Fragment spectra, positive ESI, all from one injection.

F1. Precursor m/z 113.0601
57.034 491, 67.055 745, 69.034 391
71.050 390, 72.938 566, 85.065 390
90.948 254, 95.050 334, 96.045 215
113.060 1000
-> The ion at 57.034 would be the monomer if this is a proton-bound dimer. Losses from the precursor: H2O to 95.050, CO to 85.065, C2H2O to 71.050, CH2O2 to 67.055. No confident formula. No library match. RT 0.3 min.

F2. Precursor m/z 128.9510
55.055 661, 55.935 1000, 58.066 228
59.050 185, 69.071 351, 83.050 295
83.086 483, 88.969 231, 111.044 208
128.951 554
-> No confident formula. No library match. RT 0.3 min.

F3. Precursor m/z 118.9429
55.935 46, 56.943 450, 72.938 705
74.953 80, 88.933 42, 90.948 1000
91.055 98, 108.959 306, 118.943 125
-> Likely inorganic or metal-containing ion. Confidence 0.80. RT 0.3 min.

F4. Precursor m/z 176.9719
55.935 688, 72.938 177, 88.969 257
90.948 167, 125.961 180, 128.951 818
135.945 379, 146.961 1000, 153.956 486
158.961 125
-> Likely inorganic or metal-containing ion. Confidence 0.80. RT 0.3 min.

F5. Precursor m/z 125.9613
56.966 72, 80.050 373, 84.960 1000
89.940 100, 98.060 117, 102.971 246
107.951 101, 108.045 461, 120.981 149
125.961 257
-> Losses from the precursor: H2O to 107.951. No confident formula. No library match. RT 0.3 min.

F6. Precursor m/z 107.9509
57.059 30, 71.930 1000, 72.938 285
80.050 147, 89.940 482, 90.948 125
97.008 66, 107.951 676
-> Likely inorganic or metal-containing ion. Confidence 0.80. RT 0.3 min.

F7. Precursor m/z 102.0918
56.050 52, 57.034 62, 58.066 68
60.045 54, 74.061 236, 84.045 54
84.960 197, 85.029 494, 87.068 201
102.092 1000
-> Ion formula probably C5H12NO+. RT 0.3 min.

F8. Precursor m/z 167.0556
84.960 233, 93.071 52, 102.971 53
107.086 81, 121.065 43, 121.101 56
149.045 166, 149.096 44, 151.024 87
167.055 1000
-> Ion formula probably C6H7N4O2+. The call may need more than this one scan. RT 0.3 min.

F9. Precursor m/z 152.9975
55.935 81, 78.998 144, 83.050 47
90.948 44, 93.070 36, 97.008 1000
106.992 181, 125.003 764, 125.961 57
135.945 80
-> Likely metal adduct ion. Confidence 0.77. RT 0.3 min.

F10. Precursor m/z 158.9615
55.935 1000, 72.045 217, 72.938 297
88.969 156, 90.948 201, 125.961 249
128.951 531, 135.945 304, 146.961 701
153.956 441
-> Reads as iron adduct ion (FeC3H5NO3+). Confidence 0.97. RT 0.3 min.

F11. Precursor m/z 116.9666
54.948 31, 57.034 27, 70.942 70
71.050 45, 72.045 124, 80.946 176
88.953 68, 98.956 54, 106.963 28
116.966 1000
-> Losses from the precursor: H2O to 98.956, 2 H2O to 80.946. No confident formula. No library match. RT 0.3 min.

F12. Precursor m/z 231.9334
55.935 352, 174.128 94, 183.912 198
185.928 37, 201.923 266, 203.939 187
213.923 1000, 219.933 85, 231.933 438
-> Likely inorganic or metal-containing ion. Confidence 0.80. RT 0.3 min.

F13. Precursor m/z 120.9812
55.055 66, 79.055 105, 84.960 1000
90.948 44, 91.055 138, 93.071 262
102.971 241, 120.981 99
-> Likely inorganic or metal-containing ion. Confidence 0.80. RT 0.3 min.

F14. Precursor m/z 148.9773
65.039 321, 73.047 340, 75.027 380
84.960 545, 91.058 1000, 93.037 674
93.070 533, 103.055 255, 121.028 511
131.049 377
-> No confident formula. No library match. RT 0.3 min.

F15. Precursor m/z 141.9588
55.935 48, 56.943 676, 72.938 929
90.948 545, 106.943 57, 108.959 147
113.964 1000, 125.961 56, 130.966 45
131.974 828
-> Likely inorganic or metal-containing ion. Confidence 0.80. RT 0.3 min.

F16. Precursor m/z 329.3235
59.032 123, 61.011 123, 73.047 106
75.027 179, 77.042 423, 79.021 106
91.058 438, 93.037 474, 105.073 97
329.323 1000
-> No confident formula. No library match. RT 0.3 min.

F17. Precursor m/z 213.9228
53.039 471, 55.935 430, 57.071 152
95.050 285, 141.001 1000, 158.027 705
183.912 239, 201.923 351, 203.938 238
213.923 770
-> Likely inorganic or metal-containing ion. Confidence 0.80. RT 0.3 min.

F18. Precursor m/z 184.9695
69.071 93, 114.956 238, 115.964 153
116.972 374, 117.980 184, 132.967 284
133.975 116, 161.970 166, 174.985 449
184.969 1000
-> Likely inorganic or metal-containing ion. Confidence 0.80. RT 0.3 min.

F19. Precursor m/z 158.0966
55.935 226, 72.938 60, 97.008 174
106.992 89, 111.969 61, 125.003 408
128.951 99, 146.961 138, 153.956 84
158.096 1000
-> No confident formula. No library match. RT 0.3 min.

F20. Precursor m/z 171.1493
55.055 168 [C4H7+], 69.071 69 [C5H9+], 72.045 553 [C3H6NO+]
83.086 193 [C6H11+], 89.072 702 [C3H9N2O+], 93.070 39 [C7H9+]
107.086 45 [C8H11+], 125.096 40 [C8H13O+], 141.970 70
171.149 1000 [C9H19N2O+ (precursor)]
-> C9H19N2O+; most likely C9H18N2O as [M+H]+. No structure assigned. Confidence 0.89. RT 0.4 min.
Candidates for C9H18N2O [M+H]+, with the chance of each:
  3-Cyclohexyl-1,1-dimethylurea, CN(C)C(=O)NC1CCCCC1: 48%
  something else: 52%

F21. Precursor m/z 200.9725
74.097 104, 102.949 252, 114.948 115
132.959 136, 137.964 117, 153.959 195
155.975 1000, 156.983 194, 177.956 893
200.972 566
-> Likely inorganic or metal-containing ion. Confidence 0.80. RT 0.4 min.

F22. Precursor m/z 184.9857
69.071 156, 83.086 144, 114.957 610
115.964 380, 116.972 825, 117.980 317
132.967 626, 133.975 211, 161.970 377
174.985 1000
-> Likely inorganic or metal-containing ion. Confidence 0.80. RT 0.4 min.

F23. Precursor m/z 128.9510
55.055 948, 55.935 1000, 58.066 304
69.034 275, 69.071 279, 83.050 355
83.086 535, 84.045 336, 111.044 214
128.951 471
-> No confident formula. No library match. RT 0.4 min.

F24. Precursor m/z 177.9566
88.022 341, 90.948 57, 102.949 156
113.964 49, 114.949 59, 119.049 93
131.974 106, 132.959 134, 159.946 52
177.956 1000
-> Likely inorganic or metal-containing ion. Confidence 0.80. RT 0.4 min.

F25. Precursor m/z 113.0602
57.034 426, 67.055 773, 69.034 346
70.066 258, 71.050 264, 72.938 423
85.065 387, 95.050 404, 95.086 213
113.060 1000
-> The ion at 57.034 would be the monomer if this is a proton-bound dimer. Losses from the precursor: H2O to 95.050, CO to 85.065, C2H2O to 71.050, CH2O2 to 67.055. No confident formula. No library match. RT 0.4 min.

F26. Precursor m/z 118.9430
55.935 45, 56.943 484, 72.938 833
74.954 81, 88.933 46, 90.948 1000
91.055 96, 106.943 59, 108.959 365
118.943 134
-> Likely inorganic or metal-containing ion. Confidence 0.80. RT 0.4 min.

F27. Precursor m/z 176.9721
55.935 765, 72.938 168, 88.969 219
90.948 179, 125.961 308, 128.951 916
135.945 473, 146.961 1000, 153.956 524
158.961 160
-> Likely inorganic or metal-containing ion. Confidence 0.80. RT 0.4 min.

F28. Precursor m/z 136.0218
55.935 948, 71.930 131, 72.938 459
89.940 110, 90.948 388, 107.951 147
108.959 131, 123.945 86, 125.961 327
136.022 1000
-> Likely inorganic or metal-containing ion. Confidence 0.80. RT 0.4 min.

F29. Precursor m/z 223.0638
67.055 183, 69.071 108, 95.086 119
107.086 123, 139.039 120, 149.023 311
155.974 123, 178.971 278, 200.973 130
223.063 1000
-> No confident formula. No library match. RT 0.4 min.

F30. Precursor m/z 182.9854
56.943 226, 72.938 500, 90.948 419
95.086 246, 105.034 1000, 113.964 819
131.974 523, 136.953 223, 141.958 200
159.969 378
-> Likely inorganic or metal-containing ion. Confidence 0.80. RT 0.4 min.

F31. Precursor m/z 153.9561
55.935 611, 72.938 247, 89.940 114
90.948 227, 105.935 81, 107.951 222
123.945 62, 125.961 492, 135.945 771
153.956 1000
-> Likely inorganic or metal-containing ion. Confidence 0.80. RT 0.4 min.

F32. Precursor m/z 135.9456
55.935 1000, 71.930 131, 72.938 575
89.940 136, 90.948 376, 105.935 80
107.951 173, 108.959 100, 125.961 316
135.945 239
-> Likely inorganic or metal-containing ion. Confidence 0.80. RT 0.4 min.

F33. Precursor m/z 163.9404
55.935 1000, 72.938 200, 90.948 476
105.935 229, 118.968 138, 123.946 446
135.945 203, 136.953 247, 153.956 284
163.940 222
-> Likely inorganic or metal-containing ion. Confidence 0.80. RT 0.4 min.

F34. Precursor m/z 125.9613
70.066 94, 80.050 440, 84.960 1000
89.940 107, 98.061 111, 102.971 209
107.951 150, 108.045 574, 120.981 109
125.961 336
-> Losses from the precursor: H2O to 107.951, 2 H2O to 89.940. No confident formula. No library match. RT 0.4 min.

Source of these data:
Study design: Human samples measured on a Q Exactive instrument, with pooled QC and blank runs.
Sample metadata: method: Q Exactive; run type: blank
Study: data grenoble-08-06-2020-blabla
Accession: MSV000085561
